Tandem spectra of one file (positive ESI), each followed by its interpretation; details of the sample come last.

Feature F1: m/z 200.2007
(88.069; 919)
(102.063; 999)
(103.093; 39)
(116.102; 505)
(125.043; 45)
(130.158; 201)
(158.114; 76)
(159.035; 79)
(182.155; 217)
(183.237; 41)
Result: Tentative composition C12H26NO+. Some main peaks are unassigned, so the spectrum may be mixed. Retention time: 6.1 min.

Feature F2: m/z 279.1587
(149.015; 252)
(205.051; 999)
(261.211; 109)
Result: Tentative composition C16H23O4+. This scan alone may not settle the call. Some main peaks are unassigned, so the spectrum may be mixed. Retention time: 5.9 min.

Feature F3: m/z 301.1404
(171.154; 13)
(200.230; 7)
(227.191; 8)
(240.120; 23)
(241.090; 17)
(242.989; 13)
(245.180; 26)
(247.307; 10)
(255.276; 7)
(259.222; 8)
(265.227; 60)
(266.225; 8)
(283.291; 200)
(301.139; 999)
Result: Tentative composition C16H22NaO4+. Another ion of the same compound would help confirm this. Retention time: 6.3 min.

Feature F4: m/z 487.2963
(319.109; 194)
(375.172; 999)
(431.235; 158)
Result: Tentatively CC(C)(C)c1cc2c(c(C(C)(C)C)c1)OP(=O)(O)Oc1c(cc(C(C)(C)C)cc1C(C)(C)C)C2 (C29H43O4P, [M+H]+). Retention time: 5.9 min.
Assigned peaks: 319.109 = C17H20O4P+; 375.172 = C21H28O4P+; 431.235 = C25H36O4P+ (C4H8 lost)
Candidates for C29H43O4P [M+H]+, with the chance of each: CC(C)(C)c1cc2c(c(C(C)(C)C)c1)OP(=O)(O)Oc1c(cc(C(C)(C)C)cc1C(C)(C)C)C2: 0.54; CC(C)(C)c1ccc2c(C(C)(C)C)c1Cc1c(C(C)(C)C)ccc(c1C(C)(C)C)OP(=O)(O)O2: 0.04; COP1(=O)Oc2c(cc(C(C)(C)C)cc2C(C)(C)C)-c2cc(C(C)(C)C)cc(C(C)(C)C)c2O1: 0.04; CC(C)(C)c1cc2c(c(C(C)(C)C)c1)Cc1c(cc(C(C)(C)C)cc1C(C)(C)C)OP(=O)(O)O2: 0.04; other: 0.34

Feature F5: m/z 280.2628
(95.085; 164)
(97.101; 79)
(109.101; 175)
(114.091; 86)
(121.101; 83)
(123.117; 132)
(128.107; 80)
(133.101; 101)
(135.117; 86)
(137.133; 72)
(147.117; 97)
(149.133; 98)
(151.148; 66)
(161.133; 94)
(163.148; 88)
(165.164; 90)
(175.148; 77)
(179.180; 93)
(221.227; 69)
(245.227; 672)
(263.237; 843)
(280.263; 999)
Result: A weak lead: FA 18:2 amide, C18H33NO, [M+H]+. Retention time: 5.9 min.
Assigned peaks: 95.085 = C7H11+; 97.101 = C7H13+; 109.101 = C8H13+; 114.091 = C6H12NO+; 121.101 = C9H13+; 123.117 = C9H15+; 128.107 = C7H14NO+; 133.101 = C10H13+; 135.117 = C10H15+; 137.133 = C10H17+; 147.117 = C11H15+; 149.133 = C11H17+; 151.148 = C11H19+; 163.148 = C12H19+; 165.164 = C12H21+; 179.180 = C13H23+; 221.227 = C16H29+ (C2H5NO lost); 245.227 = C18H29+ (H2O + NH3 lost); 263.237 = C18H31O+ (NH3 lost); 280.263 = C18H34NO+ precursor

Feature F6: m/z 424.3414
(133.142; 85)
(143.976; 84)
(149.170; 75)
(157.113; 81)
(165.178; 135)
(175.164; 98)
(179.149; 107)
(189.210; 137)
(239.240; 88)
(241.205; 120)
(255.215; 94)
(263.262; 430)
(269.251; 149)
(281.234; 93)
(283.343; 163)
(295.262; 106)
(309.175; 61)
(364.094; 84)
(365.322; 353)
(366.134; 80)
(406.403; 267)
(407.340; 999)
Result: Tentative composition C25H46NO4+. Retention time: 6.6 min.
Assigned peaks: 295.262 = C19H35O2+; 407.340 = C25H45NO3+•

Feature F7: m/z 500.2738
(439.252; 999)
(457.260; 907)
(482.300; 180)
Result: Composition C23H44NNaO7P+; not identified further. This scan alone may not settle the call. Retention time: 7.0 min.

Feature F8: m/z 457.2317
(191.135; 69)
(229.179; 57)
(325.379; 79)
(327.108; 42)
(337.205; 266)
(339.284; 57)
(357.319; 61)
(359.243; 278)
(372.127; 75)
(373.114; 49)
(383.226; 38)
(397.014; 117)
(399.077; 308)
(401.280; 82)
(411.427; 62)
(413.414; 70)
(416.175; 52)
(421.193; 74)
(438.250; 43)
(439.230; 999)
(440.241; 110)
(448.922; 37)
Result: Composition C21H39NaO7P+; not identified further. This scan alone may not settle the call. Some main peaks are unassigned, so the spectrum may be mixed. Retention time: 7.1 min.

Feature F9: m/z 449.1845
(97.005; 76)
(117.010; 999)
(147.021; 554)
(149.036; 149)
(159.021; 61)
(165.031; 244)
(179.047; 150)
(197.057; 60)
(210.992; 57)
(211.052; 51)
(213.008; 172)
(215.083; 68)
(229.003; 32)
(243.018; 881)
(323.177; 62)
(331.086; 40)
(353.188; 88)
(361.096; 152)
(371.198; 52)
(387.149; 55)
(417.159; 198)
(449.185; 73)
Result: Tentative composition C20H35O7P2+. Retention time: 6.3 min.
Assigned peaks: 97.005 = CH6O3P+; 147.021 = C5H8O3P+; 149.036 = C5H10O3P+; 159.021 = C6H8O3P+; 165.031 = C5H10O4P+; 179.047 = C6H12O4P+; 210.992 = C5H9O5P2+; 211.052 = C10H12O3P+; 213.008 = C5H11O5P2+; 215.083 = C10H16O3P+; 243.018 = C6H13O6P2+; 323.177 = C18H28O3P+; 353.188 = C19H30O4P+ (CH5O3P lost); 361.096 = C15H23O6P2+ (C5H12O lost); 387.149 = C18H29O5P2+ (C2H6O2 lost); 417.159 = C19H31O6P2+ (CH4O lost); 449.185 = C20H35O7P2+ precursor

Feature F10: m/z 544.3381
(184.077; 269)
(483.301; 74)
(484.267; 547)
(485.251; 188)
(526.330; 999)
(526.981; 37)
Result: Tentative composition C28H51NO7P+. This scan alone may not settle the call. Retention time: 6.8 min.

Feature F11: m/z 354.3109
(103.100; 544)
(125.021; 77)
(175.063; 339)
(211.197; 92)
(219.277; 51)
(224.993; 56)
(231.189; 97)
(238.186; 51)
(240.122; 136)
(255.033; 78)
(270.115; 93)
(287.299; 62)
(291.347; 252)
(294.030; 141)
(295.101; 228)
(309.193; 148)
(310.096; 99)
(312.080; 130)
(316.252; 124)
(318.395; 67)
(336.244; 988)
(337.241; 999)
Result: Tentative composition C20H40N3O2+. This scan alone may not settle the call. Some main peaks are unassigned, so the spectrum may be mixed. Retention time: 5.1 min.

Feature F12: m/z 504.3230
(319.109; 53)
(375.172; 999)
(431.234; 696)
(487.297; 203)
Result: Tentative composition C29H47NO4P+. Retention time: 5.9 min.
Assigned peaks: 319.109 = C17H20O4P+; 375.172 = C21H28O4P+; 431.234 = C25H36O4P+ (C4H11N lost); 487.297 = C29H44O4P+ (NH3 lost)
Candidates for C29H43O4P [M+NH4]+, with the chance of each: CC(C)(C)c1cc2c(c(C(C)(C)C)c1)OP(=O)(O)Oc1c(cc(C(C)(C)C)cc1C(C)(C)C)C2: 0.47; other: 0.53

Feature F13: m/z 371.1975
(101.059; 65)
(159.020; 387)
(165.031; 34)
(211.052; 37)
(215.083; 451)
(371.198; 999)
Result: Reads as metal adduct ion. Retention time: 6.5 min.

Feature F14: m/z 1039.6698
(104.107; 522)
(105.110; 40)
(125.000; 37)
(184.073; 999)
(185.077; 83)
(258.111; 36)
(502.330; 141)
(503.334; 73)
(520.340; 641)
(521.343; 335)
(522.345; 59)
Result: Tentative composition C52H101N2O14P2+. Likely class: Glycerophospholipids. Retention time: 6.7 min.
Assigned peaks: 104.107 = C5H14NO+; 184.073 = C5H15NO4P+

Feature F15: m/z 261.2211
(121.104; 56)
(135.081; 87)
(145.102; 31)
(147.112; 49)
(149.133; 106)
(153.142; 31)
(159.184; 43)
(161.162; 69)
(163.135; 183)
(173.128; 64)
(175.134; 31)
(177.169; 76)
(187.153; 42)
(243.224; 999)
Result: Composition C18H29O+; not identified further. This scan alone may not settle the call. Some main peaks are unassigned, so the spectrum may be mixed. Retention time: 5.1 min.

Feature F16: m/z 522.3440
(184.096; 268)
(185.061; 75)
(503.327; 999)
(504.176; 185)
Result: Tentative composition C26H51NO7P+. What was isolated is the M+2 isotope of that ion. Retention time: 6.7 min.

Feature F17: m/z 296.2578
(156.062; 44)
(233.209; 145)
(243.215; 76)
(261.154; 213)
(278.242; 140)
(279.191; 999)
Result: Composition C18H34NO2+; not identified further. This scan alone may not settle the call. Some main peaks are unassigned, so the spectrum may be mixed. Retention time: 6.2 min.

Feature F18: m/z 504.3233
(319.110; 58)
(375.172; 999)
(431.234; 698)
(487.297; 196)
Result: Tentative composition C29H47NO4P+. Retention time: 5.5 min.
Assigned peaks: 319.110 = C17H20O4P+; 375.172 = C21H28O4P+; 431.234 = C25H36O4P+ (C4H11N lost); 487.297 = C29H44O4P+ (NH3 lost)
Candidates for C29H43O4P [M+NH4]+, with the chance of each: CC(C)(C)c1cc2c(c(C(C)(C)C)c1)OP(=O)(O)Oc1c(cc(C(C)(C)C)cc1C(C)(C)C)C2: 0.47; other: 0.53

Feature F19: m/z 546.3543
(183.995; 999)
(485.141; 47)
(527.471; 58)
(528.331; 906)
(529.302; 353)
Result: Tentative composition C28H53NO7P+. This scan alone may not settle the call. Some main peaks are unassigned, so the spectrum may be mixed. Retention time: 7.0 min.

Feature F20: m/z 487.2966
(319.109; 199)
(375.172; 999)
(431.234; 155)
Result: Tentatively CC(C)(C)c1cc2c(c(C(C)(C)C)c1)OP(=O)(O)Oc1c(cc(C(C)(C)C)cc1C(C)(C)C)C2 (C29H43O4P, [M+H]+). Retention time: 5.6 min.
Assigned peaks: 319.109 = C17H20O4P+; 375.172 = C21H28O4P+; 431.234 = C25H36O4P+ (C4H8 lost)
Candidates for C29H43O4P [M+H]+, with the chance of each: CC(C)(C)c1cc2c(c(C(C)(C)C)c1)OP(=O)(O)Oc1c(cc(C(C)(C)C)cc1C(C)(C)C)C2: 0.54; CC(C)(C)c1ccc2c(C(C)(C)C)c1Cc1c(C(C)(C)C)ccc(c1C(C)(C)C)OP(=O)(O)O2: 0.04; COP1(=O)Oc2c(cc(C(C)(C)C)cc2C(C)(C)C)-c2cc(C(C)(C)C)cc(C(C)(C)C)c2O1: 0.04; CC(C)(C)c1cc2c(c(C(C)(C)C)c1)Cc1c(cc(C(C)(C)C)cc1C(C)(C)C)OP(=O)(O)O2: 0.04; other: 0.34

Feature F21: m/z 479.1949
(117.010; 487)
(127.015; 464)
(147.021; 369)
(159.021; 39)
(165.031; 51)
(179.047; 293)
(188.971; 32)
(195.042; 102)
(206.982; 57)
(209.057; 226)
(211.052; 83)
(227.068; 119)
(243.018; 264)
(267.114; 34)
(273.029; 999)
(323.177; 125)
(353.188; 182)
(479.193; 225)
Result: Likely formula C21H36O8P2 ([M+H]+, ion C21H37O8P2+). Retention time: 6.6 min.
Assigned peaks: 127.015 = C2H8O4P+; 147.021 = C5H8O3P+; 165.031 = C5H10O4P+; 179.047 = C6H12O4P+; 195.042 = C6H12O5P+; 206.982 = C2H9O7P2+; 209.057 = C7H14O5P+; 211.052 = C10H12O3P+; 243.018 = C6H13O6P2+; 273.029 = C7H15O7P2+; 323.177 = C18H28O3P+; 353.188 = C19H30O4P+; 479.193 = C21H37O8P2+ precursor
Candidates for C21H36O8P2 [M+H]+, with the chance of each: COP(=O)(OC)OCC1(CO)COP(Oc2ccc(C(C)(C)C)cc2C(C)(C)C)OC1 (in silico): 0.13; other: 0.87

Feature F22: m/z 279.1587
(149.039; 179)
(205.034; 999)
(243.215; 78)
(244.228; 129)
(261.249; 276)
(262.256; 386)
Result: Composition C16H23O4+; not identified further. This scan alone may not settle the call. Some main peaks are unassigned, so the spectrum may be mixed. Retention time: 5.3 min.

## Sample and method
Organism: Homo sapiens
Study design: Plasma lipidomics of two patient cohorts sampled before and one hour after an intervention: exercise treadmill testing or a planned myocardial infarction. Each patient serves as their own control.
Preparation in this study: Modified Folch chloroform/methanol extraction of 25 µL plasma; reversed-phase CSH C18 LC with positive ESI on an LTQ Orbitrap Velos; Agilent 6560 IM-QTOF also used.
Extract: modified Folch chloroform/methanol
Method: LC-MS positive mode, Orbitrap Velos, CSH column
Material: plasma
Title: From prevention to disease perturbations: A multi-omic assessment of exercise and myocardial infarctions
